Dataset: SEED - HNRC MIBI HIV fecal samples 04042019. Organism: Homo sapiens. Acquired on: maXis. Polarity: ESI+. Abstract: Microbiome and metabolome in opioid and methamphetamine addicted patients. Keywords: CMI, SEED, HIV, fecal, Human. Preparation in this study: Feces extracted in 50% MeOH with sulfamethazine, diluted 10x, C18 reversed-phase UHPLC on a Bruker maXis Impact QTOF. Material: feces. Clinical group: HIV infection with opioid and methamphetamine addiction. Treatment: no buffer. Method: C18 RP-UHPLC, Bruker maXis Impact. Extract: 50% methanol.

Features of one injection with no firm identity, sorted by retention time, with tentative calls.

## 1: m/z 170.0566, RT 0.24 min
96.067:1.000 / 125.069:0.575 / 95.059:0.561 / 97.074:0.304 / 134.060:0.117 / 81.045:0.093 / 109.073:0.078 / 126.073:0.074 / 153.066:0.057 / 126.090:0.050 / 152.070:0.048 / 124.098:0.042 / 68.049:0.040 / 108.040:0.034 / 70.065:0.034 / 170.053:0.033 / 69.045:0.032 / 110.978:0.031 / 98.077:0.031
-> Low-mass fragments fit 95.059 C5H7N2+, 81.045 C4H5N2+.

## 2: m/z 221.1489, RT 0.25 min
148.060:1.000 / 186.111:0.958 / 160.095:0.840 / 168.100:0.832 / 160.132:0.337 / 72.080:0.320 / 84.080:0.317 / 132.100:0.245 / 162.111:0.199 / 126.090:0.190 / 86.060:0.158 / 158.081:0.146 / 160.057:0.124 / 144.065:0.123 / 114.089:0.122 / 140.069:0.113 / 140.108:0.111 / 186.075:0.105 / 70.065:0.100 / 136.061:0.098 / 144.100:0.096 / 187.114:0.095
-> Ion C9H21N2O4+, likely [M+H]+ of C9H20N2O4; structure open. A better scan would help confirm this.
Assigned peaks: 186.111: C9H16NO3+ (loss of H2O + NH3); 168.100: C9H14NO2+ (loss of 2 H2O + NH3); 162.111: C7H16NO3+ (loss of C2H5NO); 160.132: C8H18NO2+ (loss of CH3NO2); 160.095: C7H14NO3+ (loss of C2H7NO); 148.060: C5H10NO4+ (loss of C4H11N); 144.100: C7H14NO2+ (loss of C2H7NO2); 144.065: C6H10NO3+ (loss of C3H11NO); 140.069: C7H10NO2+ (loss of C2H11NO2); 132.100: C6H14NO2+ (loss of C3H7NO2); 126.090: C7H12NO+ (loss of C2H9NO3); 86.060: C4H8NO+; 84.080: C5H10N+; 72.080: C4H10N+; 70.065: C4H8N+
Ranked candidates for C9H20N2O4 [M+H]+: NCCCCNCC(=O)C(O)C(O)CO (in silico): 16%; other: 84%

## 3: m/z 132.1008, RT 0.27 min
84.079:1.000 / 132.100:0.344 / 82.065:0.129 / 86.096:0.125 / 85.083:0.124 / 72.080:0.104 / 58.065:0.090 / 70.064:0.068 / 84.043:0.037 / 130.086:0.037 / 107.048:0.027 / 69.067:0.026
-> Ion C6H14NO2+, likely [M+H]+ of C6H13NO2; structure open.
Assigned peaks: 132.100: C6H14NO2+ (precursor); 86.096: C5H12N+ (loss of CH2O2); 84.079: C5H10N+ (loss of CH4O2); 82.065: C5H8N+ (loss of CH6O2); 72.080: C4H10N+ (loss of C2H4O2); 70.064: C4H8N+ (loss of C2H6O2); 58.065: C3H8N+ (loss of C3H6O2)
Ranked candidates for C6H13NO2 [M+H]+: N-Methylvaline, CNC(C(=O)O)C(C)C: 9%; Leucine, CC(C)CC(N)C(=O)O: 8%; other: 83%

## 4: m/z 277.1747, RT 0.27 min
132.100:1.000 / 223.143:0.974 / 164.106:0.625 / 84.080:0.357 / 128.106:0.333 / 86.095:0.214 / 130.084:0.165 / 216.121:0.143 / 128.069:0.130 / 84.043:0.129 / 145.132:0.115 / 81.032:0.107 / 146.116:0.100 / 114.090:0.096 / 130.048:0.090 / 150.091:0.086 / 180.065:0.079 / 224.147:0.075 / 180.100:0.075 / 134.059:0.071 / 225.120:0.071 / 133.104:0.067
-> Ion C12H25N2O5+, likely [M+H]+ of C12H24N2O5; structure open.
Assigned peaks: 225.120: C11H17N2O3+ (loss of CH8O2); 223.143: C12H19N2O2+ (loss of 3 H2O); 216.121: C10H18NO4+ (loss of C2H7NO); 180.100: C10H14NO2+ (loss of C2H11NO3); 164.106: C10H14NO+; 150.091: C9H12NO+; 146.116: C7H16NO2+; 145.132: C7H17N2O+; 134.059: C8H8NO+; 132.100: C6H14NO2+; 130.084: C6H12NO2+; 130.048: C5H8NO3+; 128.106: C7H14NO+; 128.069: C6H10NO2+; 114.090: C6H12NO+; 86.095: C5H12N+; 84.080: C5H10N+; 84.043: C4H6NO+; 81.032: C5H5O+
Ranked candidates for C12H24N2O5 [M+H]+: CC(=O)NCCCCCNCC(=O)C(O)C(O)CO (in silico): 14%; CC(=O)NCCCCCNCC1(O)OCC(O)C1O (in silico): 4%; CC(=O)NCCCCCNCC1OC(O)C(O)C1O (in silico): 3%; other: 79%

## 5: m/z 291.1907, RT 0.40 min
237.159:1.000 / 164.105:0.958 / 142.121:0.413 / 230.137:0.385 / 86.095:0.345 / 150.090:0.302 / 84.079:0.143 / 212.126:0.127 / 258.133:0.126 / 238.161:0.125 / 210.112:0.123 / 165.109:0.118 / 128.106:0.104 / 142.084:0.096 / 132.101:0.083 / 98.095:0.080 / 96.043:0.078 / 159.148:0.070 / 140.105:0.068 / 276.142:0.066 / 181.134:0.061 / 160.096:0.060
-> Low-mass fragments fit 132.101 C6H14NO2+, 98.095 C6H12N+, 86.095 C5H12N+, 84.079 C5H10N+.

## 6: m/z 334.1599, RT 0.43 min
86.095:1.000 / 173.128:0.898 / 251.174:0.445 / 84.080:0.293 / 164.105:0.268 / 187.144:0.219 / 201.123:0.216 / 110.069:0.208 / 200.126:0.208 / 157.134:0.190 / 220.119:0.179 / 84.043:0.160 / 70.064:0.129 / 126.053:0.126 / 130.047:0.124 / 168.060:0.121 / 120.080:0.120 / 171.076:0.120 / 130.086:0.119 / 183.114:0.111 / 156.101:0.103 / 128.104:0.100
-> Low-mass fragments fit 156.101 C8H14NO2+, 120.080 C8H10N+, 86.095 C5H12N+, 84.080 C5H10N+, 84.043 C4H6NO+, 70.064 C4H8N+.

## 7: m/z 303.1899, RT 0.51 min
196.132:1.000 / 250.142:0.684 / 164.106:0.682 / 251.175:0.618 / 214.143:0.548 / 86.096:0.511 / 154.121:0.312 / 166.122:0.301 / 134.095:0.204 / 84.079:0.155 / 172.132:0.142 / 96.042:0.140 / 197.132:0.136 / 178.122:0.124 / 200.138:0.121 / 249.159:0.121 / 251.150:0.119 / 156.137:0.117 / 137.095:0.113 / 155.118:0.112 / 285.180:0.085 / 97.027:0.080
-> [M+H]+ of C14H26N2O5; best candidate, uncertain: COCC(=O)NCC1OC(CO)C(O)C1N1CCCCC1.
Assigned peaks: 285.180: C14H25N2O4+ (loss of H2O); 251.150: C14H21NO3+•; 250.142: C14H20NO3+ (loss of 2 H2O + NH3); 249.159: C14H21N2O2+ (loss of 3 H2O); 214.143: C11H20NO3+ (loss of C3H7NO2); 196.132: C11H18NO2+; 178.122: C11H16NO+; 172.132: C9H18NO2+; 166.122: C10H16NO+; 164.106: C10H14NO+; 156.137: C9H18NO+; 154.121: C9H16NO+; 137.095: C9H13O+; 134.095: C9H12N+; 97.027: C5H5O2+; 86.096: C5H12N+; 84.079: C5H10N+
Ranked candidates for C14H26N2O5 [M+H]+: COCC(=O)NCC1OC(CO)C(O)C1N1CCCCC1: 68%; other: 32%

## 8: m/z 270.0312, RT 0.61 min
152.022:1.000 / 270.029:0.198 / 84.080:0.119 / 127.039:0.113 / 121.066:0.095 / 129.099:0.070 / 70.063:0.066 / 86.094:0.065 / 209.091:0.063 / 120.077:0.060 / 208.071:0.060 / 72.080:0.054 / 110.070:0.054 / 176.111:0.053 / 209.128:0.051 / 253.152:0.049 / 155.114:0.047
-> [M+Na]+ of C8H10FN3O3S, probably Emtricitabine, Nc1nc(=O)n(C2CSC(CO)O2)cc1F. A better scan would help confirm this.
Assigned peaks: 270.029: C8H10FN3NaO3S+ (precursor); 152.022: C4H4FN3NaO+; 110.070: C5H8N3+; 84.080: C5H10N+; 72.080: C4H10N+
Ranked candidates for C8H10FN3O3S [M+Na]+: Emtricitabine, Nc1nc(=O)n(C2CSC(CO)O2)cc1F: 81%; other: 19%

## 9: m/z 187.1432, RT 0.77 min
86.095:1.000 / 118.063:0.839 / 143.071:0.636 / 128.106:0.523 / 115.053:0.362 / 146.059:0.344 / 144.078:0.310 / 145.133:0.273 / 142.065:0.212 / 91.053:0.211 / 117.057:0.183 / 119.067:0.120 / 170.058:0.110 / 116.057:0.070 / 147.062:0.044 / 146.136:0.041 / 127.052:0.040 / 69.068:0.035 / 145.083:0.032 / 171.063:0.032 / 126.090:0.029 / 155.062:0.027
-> [M+H]+ of C9H18N2O2; best candidate, uncertain: N-(5-acetamidopentyl)acetamide, CC(=O)NCCCCCNC(C)=O. Some main peaks are unassigned, so the spectrum may be mixed.

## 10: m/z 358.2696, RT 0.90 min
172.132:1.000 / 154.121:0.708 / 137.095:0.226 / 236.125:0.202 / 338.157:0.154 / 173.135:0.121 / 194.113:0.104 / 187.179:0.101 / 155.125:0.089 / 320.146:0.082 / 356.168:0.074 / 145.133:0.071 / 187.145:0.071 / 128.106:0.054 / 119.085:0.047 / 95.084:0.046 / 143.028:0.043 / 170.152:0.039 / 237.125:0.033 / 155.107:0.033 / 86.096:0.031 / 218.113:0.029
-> Tentative formulas, best first: C18H36N3O4+ (54% of fragment height). Low-mass fragments fit 128.106 C7H14NO+.

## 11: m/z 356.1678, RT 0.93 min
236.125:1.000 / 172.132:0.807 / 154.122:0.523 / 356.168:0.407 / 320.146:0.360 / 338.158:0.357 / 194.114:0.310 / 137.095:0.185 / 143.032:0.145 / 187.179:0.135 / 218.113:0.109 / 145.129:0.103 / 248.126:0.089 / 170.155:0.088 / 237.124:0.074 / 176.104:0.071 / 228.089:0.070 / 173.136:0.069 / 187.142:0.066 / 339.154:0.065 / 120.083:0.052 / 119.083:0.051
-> Ion C15H27NNaO7+, likely [M+Na]+ of C15H27NO7; structure open.
Assigned peaks: 356.168: C15H27NNaO7+ (precursor); 248.126: C14H18NO3+; 218.113: C11H17NNaO2+; 194.114: C9H17NNaO2+; 176.104: C9H15NNaO+; 172.132: C9H18NO2+; 154.122: C9H16NO+; 137.095: C9H13O+

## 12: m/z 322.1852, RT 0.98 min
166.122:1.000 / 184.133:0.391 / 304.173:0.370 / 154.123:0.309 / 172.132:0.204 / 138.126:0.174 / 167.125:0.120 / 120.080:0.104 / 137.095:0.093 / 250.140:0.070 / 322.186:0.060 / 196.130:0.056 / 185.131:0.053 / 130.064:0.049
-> Tentative composition C14H28NO7+. This ion alone may not settle the call.
Assigned peaks: 322.186: C14H28NO7+ (precursor); 304.173: C14H26NO6+ (loss of H2O); 172.132: C9H18NO2+; 166.122: C10H16NO+; 138.126: C9H16N+; 137.095: C9H13O+; 130.064: C9H8N+; 120.080: C8H10N+

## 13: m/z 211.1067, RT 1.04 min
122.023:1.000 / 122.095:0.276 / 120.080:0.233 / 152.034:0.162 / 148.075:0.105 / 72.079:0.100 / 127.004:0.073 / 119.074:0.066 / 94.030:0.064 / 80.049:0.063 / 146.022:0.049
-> Ion C10H15N2O3+, likely [M+H]+ of C10H14N2O3; structure open.
Assigned peaks: 148.075: C9H10NO+ (loss of CH5NO2); 122.095: C8H12N+ (loss of C2H3NO3); 122.023: C6H4NO2+ (loss of C4H11NO); 120.080: C8H10N+ (loss of C2H5NO3); 80.049: C5H6N+

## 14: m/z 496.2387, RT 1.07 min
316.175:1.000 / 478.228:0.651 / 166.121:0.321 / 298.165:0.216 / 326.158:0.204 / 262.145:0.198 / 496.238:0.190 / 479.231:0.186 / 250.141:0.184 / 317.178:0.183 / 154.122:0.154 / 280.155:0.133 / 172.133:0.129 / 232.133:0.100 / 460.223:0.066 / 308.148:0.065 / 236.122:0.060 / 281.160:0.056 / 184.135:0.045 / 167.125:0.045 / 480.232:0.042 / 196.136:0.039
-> Tentative composition C21H38NO12+. A better scan would help confirm this.

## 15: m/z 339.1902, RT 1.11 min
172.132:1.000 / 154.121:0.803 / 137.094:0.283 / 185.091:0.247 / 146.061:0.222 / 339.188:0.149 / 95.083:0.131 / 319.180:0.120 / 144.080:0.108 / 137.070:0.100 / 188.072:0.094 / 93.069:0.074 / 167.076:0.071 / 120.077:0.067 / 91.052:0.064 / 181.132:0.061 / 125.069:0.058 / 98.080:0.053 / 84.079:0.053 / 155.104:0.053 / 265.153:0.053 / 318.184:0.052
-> Tentative formulas, best first: C17H27N2O5+ (67% of fragment height). Low-mass fragments fit 172.132 C9H18NO2+, 144.080 C10H10N+, 93.069 C7H9+.
